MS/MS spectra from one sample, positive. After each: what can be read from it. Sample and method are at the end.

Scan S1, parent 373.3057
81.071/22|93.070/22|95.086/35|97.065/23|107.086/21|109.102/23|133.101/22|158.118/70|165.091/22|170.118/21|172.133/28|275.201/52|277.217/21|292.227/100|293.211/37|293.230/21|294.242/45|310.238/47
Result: Small ions: 170.118 C9H16NO2+, 158.118 C8H16NO2+, 133.101 C10H13+, 109.102 C8H13+, 107.086 C8H11+, 97.065 C6H9O+, 95.086 C7H11+, 93.070 C7H9+, 81.071 C6H9+. RT 233 s.

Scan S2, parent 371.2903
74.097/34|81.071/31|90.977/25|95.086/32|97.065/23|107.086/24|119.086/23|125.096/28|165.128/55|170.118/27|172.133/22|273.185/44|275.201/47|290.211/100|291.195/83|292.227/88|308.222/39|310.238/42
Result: Small ions: 170.118 C9H16NO2+, 165.128 C11H17O+, 125.096 C8H13O+, 119.086 C9H11+, 107.086 C8H11+, 97.065 C6H9O+, 95.086 C7H11+, 81.071 C6H9+, 74.097 C4H12N+. RT 235 s.

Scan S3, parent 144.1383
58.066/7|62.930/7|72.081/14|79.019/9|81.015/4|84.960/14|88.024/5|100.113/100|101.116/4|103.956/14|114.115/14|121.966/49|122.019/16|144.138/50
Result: Likely formula C8H17NO ([M+H]+, ion C8H18NO+). (p = 0.74). RT 240 s.
Assigned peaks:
58.066 C3H8N+ (C5H10O lost)
72.081 C4H10N+ (C4H8O lost)
100.113 C6H14N+ (C2H4O lost)
144.138 C8H18NO+ precursor

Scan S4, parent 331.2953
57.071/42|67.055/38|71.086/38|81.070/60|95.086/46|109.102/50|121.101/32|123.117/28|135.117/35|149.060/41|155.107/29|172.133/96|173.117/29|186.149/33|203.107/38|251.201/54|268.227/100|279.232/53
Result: Tentative composition C18H39N2O3+. This ion alone may not settle the call. (p = 0.78). RT 241 s.
Assigned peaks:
57.071 C4H9+
67.055 C5H7+
71.086 C5H11+
81.070 C6H9+
95.086 C7H11+
109.102 C8H13+
123.117 C9H15+
135.117 C10H15+ (C8H24N2O3 lost)
155.107 C9H15O2+ (C9H24N2O lost)
172.133 C9H18NO2+ (C9H21NO lost)
173.117 C9H17O3+ (C9H22N2 lost)
186.149 C10H20NO2+ (C8H19NO lost)
268.227 C16H30NO2+ (C2H9NO lost)

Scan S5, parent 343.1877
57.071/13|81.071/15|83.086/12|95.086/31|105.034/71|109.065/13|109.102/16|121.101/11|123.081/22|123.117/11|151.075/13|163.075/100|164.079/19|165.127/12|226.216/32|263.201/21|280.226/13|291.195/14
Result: Tentative composition C19H28NaO4+. (p = 0.60). RT 248 s.
Assigned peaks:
57.071 C4H9+
81.071 C6H9+
83.086 C6H11+
95.086 C7H11+
105.034 C7H5O+
109.065 C7H9O+
109.102 C8H13+
123.081 C8H11O+
123.117 C9H15+
151.075 C9H11O2+ (C10H17NaO2 lost)
163.075 C10H11O2+ (C9H17NaO2 lost)
165.127 C11H17O+ (C8H11NaO3 lost)
263.201 C17H27O2+ (C2HNaO2 lost)

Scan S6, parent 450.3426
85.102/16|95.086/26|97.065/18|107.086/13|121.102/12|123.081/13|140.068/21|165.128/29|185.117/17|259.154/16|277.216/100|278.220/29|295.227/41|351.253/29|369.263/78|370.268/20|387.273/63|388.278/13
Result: Small ions: 165.128 C11H17O+, 123.081 C8H11O+, 107.086 C8H11+, 97.065 C6H9O+, 95.086 C7H11+, 85.102 C6H13+. RT 249 s.

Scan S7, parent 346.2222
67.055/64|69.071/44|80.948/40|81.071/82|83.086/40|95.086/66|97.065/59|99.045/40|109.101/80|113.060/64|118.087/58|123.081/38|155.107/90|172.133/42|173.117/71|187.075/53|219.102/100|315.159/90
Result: Tentative composition C17H32NO6+. (p = 0.58). RT 254 s.
Assigned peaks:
67.055 C5H7+
69.071 C5H9+
81.071 C6H9+
83.086 C6H11+
95.086 C7H11+
97.065 C6H9O+
99.045 C5H7O2+
109.101 C8H13+
113.060 C6H9O2+
118.087 C5H12NO2+
123.081 C8H11O+
155.107 C9H15O2+ (C8H17NO4 lost)
172.133 C9H18NO2+ (C8H14O4 lost)
173.117 C9H17O3+ (C8H15NO3 lost)
187.075 C12H11O2+ (C5H21NO4 lost)

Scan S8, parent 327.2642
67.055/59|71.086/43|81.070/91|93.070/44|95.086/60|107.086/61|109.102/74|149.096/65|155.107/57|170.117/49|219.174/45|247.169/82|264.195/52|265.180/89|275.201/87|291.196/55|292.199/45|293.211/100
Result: Tentative composition C18H35N2O3+. This ion alone may not settle the call. (p = 0.89). RT 258 s.
Assigned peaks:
67.055 C5H7+
71.086 C5H11+
81.070 C6H9+
93.070 C7H9+
95.086 C7H11+
107.086 C8H11+
109.102 C8H13+
149.096 C10H13O+ (C8H22N2O2 lost)
155.107 C9H15O2+ (C9H20N2O lost)
170.117 C9H16NO2+ (C9H19NO lost)
219.174 C15H23O+ (C3H12N2O2 lost)

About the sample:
MS platform: Q Exactive
Study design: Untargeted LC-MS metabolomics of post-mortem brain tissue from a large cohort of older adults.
Run type: blank
Project: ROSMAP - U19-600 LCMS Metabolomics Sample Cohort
